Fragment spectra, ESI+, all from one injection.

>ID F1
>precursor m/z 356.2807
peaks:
73.032	5;
89.061	7;
121.064	7;
133.086	22;
165.086	6;
190.907	8;
227.129	90 "C12H19O4+";
239.148	6;
253.142	6;
283.173	10;
293.160	13;
311.167	3;
311.178	10;
339.252	7 "C20H35O4+";
356.279	100 "precursor"
Call: [M+NH4]+ of C20H34O4; a weak lead is CC(C)(C)CC(C)(C)c1ccc(OCCOCCOCCO)cc1 or something close to it. Confidence 0.52. tR 18.0 min.
Candidates for C20H34O4 [M+NH4]+, with the chance of each: 40% CC(C)(C)CC(C)(C)c1ccc(OCCOCCOCCO)cc1; 60% something else

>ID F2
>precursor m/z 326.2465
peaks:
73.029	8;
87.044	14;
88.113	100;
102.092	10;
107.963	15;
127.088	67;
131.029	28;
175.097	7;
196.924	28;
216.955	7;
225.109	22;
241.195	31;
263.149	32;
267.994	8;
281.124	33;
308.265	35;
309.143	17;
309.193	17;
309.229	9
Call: Small ions: 102.092 C5H12NO+, 88.113 C5H14N+, 87.044 C4H7O2+, 73.029 C3H5O2+. No confident formula. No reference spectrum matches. tR 18.2 min.

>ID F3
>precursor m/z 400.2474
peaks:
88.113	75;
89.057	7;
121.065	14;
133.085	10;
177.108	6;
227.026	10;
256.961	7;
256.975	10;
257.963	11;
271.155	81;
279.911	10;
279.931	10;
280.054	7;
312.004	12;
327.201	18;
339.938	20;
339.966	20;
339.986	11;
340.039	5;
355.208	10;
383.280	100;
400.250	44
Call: Small ions: 121.065 C8H9O+, 88.113 C5H14N+. No confident formula. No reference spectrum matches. tR 17.1 min.

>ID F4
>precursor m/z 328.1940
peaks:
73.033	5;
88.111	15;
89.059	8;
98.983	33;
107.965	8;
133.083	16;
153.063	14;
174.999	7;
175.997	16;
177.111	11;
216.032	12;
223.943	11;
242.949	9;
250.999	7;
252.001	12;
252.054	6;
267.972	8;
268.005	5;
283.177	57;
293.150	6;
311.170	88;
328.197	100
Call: Mass differences fit NH3 to 311.170. Small ions: 88.111 C5H14N+. No confident formula. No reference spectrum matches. tR 17.1 min.

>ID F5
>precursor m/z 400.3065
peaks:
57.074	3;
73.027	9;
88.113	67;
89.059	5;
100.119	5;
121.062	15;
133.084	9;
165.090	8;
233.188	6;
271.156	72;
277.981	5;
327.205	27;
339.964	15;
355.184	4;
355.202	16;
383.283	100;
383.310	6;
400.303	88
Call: Mass differences fit NH3 to 383.283. Small ions: 88.113 C5H14N+. No confident formula. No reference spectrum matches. tR 17.9 min.

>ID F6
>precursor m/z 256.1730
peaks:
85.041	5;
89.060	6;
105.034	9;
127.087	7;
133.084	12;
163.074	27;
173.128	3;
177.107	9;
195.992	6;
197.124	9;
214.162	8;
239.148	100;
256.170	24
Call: Mass differences fit NH3 to 239.148. Formula candidates: C14H26NOS+ (38% of fragment height). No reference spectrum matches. tR 17.8 min.

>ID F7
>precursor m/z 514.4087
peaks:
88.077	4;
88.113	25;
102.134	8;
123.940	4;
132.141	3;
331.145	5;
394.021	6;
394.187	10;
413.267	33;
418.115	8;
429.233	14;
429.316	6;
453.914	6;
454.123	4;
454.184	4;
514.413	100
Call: Small ions: 88.113 C5H14N+, 88.077 C4H10NO+. No confident formula. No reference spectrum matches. tR 16.4 min.

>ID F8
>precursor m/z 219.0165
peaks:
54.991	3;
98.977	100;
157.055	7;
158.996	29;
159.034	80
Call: Likely metal adduct ion. Confidence 0.66. tR 18.2 min.

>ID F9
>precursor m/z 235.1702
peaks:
98.974	2;
111.913	4;
176.886	4;
179.107	17 "C11H15O2+";
235.169	100 "precursor"
Call: [M+H]+ of C15H22O2; a weak lead is 3,5-Ditert-butyl-4-hydroxybenzaldehyde, CC(C)(C)c1cc(C=O)cc(C(C)(C)C)c1O or something close to it. Confidence 0.54. tR 18.0 min.
Candidates for C15H22O2 [M+H]+, with the chance of each: 49% 3,5-Ditert-butyl-4-hydroxybenzaldehyde, CC(C)(C)c1cc(C=O)cc(C(C)(C)C)c1O; 51% something else

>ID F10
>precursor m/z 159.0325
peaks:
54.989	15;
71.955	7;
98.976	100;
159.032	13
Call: Likely inorganic or metal-containing ion. Confidence 0.80. tR 18.3 min.

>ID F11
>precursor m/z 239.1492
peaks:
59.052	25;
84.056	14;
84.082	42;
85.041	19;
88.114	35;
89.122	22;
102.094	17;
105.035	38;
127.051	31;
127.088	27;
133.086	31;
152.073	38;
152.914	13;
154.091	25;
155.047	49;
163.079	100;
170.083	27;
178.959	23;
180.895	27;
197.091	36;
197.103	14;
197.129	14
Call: Mass differences fit C3H6 to 197.103. Small ions: 85.041 C3H5N2O+, 84.056 C3H6N3+. No confident formula. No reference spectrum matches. tR 17.9 min.

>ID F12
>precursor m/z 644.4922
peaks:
133.085	3;
177.112	1 "C8H17O4+";
221.138	1;
459.281	13 "C20H43O11+";
627.458	3;
644.496	100 "precursor"
Call: [M+NH4]+ of C32H66O11; a weak lead is CCCCCCCCCCCCOCCOCCOCCOCCOCCOCCOCCOCCOCCOCCO or something close to it. Likely class: Organooxygen compounds. Confidence 0.66. tR 17.2 min.
Candidates for C32H66O11 [M+NH4]+, with the chance of each: 66% CCCCCCCCCCCCOCCOCCOCCOCCOCCOCCOCCOCCOCCOCCO; 34% something else

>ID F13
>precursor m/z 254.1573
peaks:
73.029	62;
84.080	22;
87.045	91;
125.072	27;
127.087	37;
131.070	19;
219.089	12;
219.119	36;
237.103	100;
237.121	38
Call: No confident formula. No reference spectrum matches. tR 19.4 min.

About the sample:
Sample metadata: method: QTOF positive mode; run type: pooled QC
Data set: Metabolomics Workbench ST000777 - GNPS - Metabolic Adaptations to Chronic and Acute Exercise in Overweight Adults (ATX-Study) preliminary data
Tags: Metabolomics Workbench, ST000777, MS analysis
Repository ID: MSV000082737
